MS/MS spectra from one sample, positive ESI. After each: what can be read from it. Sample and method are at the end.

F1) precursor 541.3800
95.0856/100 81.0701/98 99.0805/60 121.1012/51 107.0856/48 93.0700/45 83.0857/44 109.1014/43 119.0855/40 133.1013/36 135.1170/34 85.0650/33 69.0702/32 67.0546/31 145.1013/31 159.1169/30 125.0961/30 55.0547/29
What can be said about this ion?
Low-mass fragments fit 107.0856 C8H11+, 95.0856 C7H11+, 81.0701 C6H9+. tR 244 s.

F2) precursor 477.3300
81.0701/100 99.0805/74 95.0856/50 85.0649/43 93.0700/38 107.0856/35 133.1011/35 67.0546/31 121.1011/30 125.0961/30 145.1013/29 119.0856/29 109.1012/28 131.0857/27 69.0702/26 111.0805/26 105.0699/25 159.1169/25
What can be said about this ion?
Low-mass fragments fit 95.0856 C7H11+, 93.0700 C7H9+, 81.0701 C6H9+. Formula candidates: C27H45N2O5+ (score 0.12, explains 100%). tR 245 s.

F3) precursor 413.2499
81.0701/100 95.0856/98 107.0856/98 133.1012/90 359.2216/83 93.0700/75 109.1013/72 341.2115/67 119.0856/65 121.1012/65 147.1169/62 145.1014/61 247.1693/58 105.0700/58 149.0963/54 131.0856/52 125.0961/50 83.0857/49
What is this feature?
Tentative composition C22H37O7+. This ion alone may not settle the call. tR 245 s.

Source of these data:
Species: Homo sapiens
MS platform: Q Exactive
Preparation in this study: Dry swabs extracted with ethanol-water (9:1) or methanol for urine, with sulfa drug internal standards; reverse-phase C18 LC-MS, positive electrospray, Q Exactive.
Material: feces
Extract: ethanol-water (9:1)
Method: C18 positive ESI, Q Exactive
Clinical group: healthy
Study: Amerindians UrbanizationGradient
